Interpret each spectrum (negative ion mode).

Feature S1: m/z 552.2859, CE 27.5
277.2173	100	C18H29O2-
502.2941	45
278.2207	10
78.9591	8
503.2979	8
242.0798	3
-> Tentatively the lipid LPC 18:3 (C26H48NO7P, [M+Cl]-). Confidence 0.60.

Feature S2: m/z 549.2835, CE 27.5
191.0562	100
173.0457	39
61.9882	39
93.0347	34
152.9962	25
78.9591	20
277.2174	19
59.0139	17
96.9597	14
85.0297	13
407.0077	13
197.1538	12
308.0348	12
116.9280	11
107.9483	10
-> Candidate ion formulas, none certain: C27H42N4O6P- (score 0.27, explains 76%). By mass alone: 93.0347 C6H5O-, 85.0297 C4H5O2-, 59.0139 C2H3O2-.

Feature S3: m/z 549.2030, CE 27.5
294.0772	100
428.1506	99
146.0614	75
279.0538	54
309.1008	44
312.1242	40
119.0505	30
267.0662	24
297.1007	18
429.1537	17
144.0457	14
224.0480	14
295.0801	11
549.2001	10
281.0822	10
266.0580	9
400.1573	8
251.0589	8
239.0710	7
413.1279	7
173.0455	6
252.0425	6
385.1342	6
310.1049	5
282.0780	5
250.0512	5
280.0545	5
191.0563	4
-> Candidate ion formulas, none certain: C33H29N2O6- (score 0.32, explains 92%).

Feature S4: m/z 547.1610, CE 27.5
341.0668	100	C18H13O7-
189.0195	46
217.0142	29
177.0196	19	C9H5O4-
219.0300	12	C11H7O5-
342.0702	12
109.0297	10	C6H5O2-
123.0454	10	C7H7O2-
190.0269	10	C10H6O4-•
231.0299	9	C12H7O5-
191.0350	8	C10H7O4-
216.0066	8
547.1592	7	precursor
61.9883	6
203.0351	5	C11H7O4-
176.0478	5
151.0403	4	C8H7O3-
96.9602	4
205.0870	4
259.0429	4
147.0455	4
173.0460	3
218.0191	3
59.0138	3
133.0297	3
161.0247	3
175.0404	2
191.0560	2
-> Likely formula C30H28O10 ([M-H]-, ion C30H27O10-). Confidence 0.83.

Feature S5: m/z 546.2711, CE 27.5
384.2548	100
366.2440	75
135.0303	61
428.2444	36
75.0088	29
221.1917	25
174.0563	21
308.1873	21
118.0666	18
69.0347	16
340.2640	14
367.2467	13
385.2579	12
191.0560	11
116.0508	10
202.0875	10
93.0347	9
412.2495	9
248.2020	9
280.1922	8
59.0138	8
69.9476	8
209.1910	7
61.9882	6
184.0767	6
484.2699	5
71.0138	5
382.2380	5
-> Candidate ion formulas, none certain: C29H40NO9- (score 0.75, explains 92%). Top candidate: [M-H]- of C29H41NO9. Under C29H40NO9-: assigned ions: 484.2699 C28H38NO6-, 428.2444 C25H34NO5-, 412.2495 C25H34NO4-, 384.2548 C24H34NO3-, 382.2380 C24H32NO3-, 366.2440 C24H32NO2-, 340.2640 C23H34NO-, 308.1873 C17H26NO4-, 280.1922 C16H26NO3-, 248.2020 C16H26NO-, 221.1917 C15H25O-, 209.1910 C14H25O-, 202.0875 C12H12NO2-, 191.0560 C7H11O6-, 184.0767 C12H10NO-, 174.0563 C10H8NO2-, 135.0303 C4H7O5-, 118.0666 C8H8N-, 116.0508 C8H6N-, 93.0347 C6H5O-, 75.0088 C2H3O3-, 71.0138 C3H3O2-, 69.0347 C4H5O-, 59.0138 C2H3O2-.

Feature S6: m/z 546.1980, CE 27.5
402.1561	100	C21H24NO7-
240.1031	85	C15H14NO2-
57.0345	74	C3H5O-
59.0138	53	C2H3O2-
101.0246	41	C4H5O3-
99.0454	33	C5H7O2-
384.1456	32	C21H22NO6-
71.0139	32	C3H3O2-
162.0565	25	C9H8NO2-
89.0246	21	C3H5O3-
444.1668	20	C23H26NO8-
125.0247	19	C6H5O3-
403.1591	15
113.0247	14	C5H5O3-
341.0667	14	C18H13O7-
120.0459	13	C7H6NO-
85.0296	11	C4H5O2-
73.0296	10	C3H5O2-
189.0197	10
419.1146	10	C24H19O7-
119.0352	8	C4H7O4-
241.1070	8
217.0146	8
546.1975	8	precursor
134.0616	7	C8H8NO-
61.9883	6
222.0930	6	C15H12NO-
177.0193	6	C9H5O4-
-> Tentative composition C27H32NO11-. Confidence 0.88.

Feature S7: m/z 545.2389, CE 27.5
545.2387	100	precursor
389.1970	35	C22H29O6-
135.0454	32	C8H7O2-
317.2122	23	C20H29O3-
179.0351	14	C9H7O4-
361.2020	13	C21H29O5-
134.0377	9	C8H6O2-•
371.1866	8	C22H27O5-
93.0347	5	C6H5O-
390.2001	5
345.2075	5	C21H29O4-
161.0246	4	C9H5O3-
133.0298	3	C8H5O2-
137.0247	3	C7H5O3-
315.1971	3	C20H27O3-
318.2164	3
173.0460	2	C7H9O5-
343.1918	2	C21H27O4-
150.0324	2
191.0563	2	C7H11O6-
136.0487	2
235.0242	2	C11H7O6-
362.2050	2
132.0219	1
149.0249	1	C8H5O3-
301.2175	1
107.0503	1
111.0451	1
-> Tentative composition C29H37O10-. Confidence 0.69.

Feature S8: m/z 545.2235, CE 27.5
111.0090	100	C5H3O3-
173.0094	14	C6H5O6-
191.0563	14	C7H11O6-
87.0089	10	C3H3O3-
545.2246	5	precursor
371.1140	5
173.0459	5	C7H9O5-
96.9603	4
112.0124	3
57.0345	3
67.0190	2
85.0296	2
93.0347	2
-> Likely formula C25H38O13 ([M-H]-, ion C25H37O13-). Confidence 0.87.

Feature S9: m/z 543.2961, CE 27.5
59.0138	100	C2H3O2-
-> Tentative composition C31H43O8-. Confidence 0.65.
Structure candidates for C31H44O8 [M-H]-, most likely first: Meproscillarin, COC1C(C)OC(OC2C=C3CCC4C(CCC5(C)C(c6ccc(=O)oc6)CCC45O)C3(C)CC2)C(O)C1O (0.14) | other (0.86)

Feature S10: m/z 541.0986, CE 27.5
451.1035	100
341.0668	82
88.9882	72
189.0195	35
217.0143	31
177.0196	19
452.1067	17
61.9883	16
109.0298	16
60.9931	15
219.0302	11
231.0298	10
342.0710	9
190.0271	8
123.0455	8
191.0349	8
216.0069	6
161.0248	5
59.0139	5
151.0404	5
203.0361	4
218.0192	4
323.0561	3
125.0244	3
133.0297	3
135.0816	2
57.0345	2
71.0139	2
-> By mass alone: 123.0455 C7H7O2-, 109.0298 C6H5O2-, 59.0139 C2H3O2-.

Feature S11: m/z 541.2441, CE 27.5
367.1915	100	C23H27O4-
323.2017	73	C22H27O2-
196.0530	29	C13H8O2-•
195.0452	18	C13H7O2-
93.0347	17	C6H5O-
183.0453	15	C12H7O2-
368.1949	15
324.2051	10
155.0352	10	C7H7O4-
137.0247	9	C7H5O3-
523.2338	7	C30H35O8- loss of H2O
111.0454	6	C6H7O2-
341.2119	5	C22H29O3-
172.0533	5
191.0563	5	C7H11O6-
173.0457	4	C7H9O5-
185.0610	4
313.2163	4
281.1555	3
83.0503	3
171.0453	2
197.0579	2
184.0497	2
-> Tentative composition C30H37O9-. Confidence 0.59.

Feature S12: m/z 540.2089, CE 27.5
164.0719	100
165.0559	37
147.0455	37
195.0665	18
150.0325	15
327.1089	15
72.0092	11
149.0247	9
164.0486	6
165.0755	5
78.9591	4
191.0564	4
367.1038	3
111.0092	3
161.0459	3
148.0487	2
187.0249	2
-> By mass alone: 72.0092 C2H2NO2-.

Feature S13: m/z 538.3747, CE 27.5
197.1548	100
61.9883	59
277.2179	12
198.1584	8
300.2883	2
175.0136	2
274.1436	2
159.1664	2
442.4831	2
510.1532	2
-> Candidate ion formulas, none certain: C30H52NO7- (score 0.83, explains 66%). Under C30H52NO7-: assigned ions: 277.2179 C18H29O2-, 197.1548 C12H21O2-.

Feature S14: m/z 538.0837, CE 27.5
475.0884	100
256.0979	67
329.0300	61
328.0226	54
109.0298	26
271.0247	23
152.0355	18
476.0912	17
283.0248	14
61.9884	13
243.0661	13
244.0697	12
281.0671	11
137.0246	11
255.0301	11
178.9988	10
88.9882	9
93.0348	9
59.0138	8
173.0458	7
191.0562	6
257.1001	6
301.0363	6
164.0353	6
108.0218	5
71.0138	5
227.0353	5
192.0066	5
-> Candidate ion formulas, none certain: C14H26N3O15P2- (score 0.86, explains 100%). Under C14H26N3O15P2-: fragments: 329.0300 C8H15N2O8P2-, 328.0226 C12H11NO8P-, 301.0363 C7H15N2O7P2-, 283.0248 C7H13N2O6P2-, 256.0979 C7H20N3O3P2-, 244.0697 C5H15N3O6P-, 192.0066 C5H7NO5P-, 191.0562 C7H11O6-, 173.0458 C7H9O5-, 164.0353 C8H6NO3-, 152.0355 C7H6NO3-, 137.0246 C7H5O3-, 109.0298 C6H5O2-, 93.0348 C6H5O-, 88.9882 C2HO4-, 71.0138 C3H3O2-, 59.0138 C2H3O2-.

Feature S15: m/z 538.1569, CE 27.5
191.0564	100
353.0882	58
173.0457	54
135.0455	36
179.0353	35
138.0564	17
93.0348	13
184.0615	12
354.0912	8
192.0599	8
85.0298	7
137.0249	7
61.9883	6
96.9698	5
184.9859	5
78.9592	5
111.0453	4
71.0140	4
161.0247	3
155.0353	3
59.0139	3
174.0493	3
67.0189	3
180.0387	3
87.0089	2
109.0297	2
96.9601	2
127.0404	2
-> By mass alone: 138.0564 C7H8NO2-, 93.0348 C6H5O-, 85.0298 C4H5O2-.

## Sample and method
Source given for the study: Houttuynia cordata
Instrument: Q Exactive
Dataset: Reference metabolome of Houttuynia cordata, several tissues, redundant spectra removed
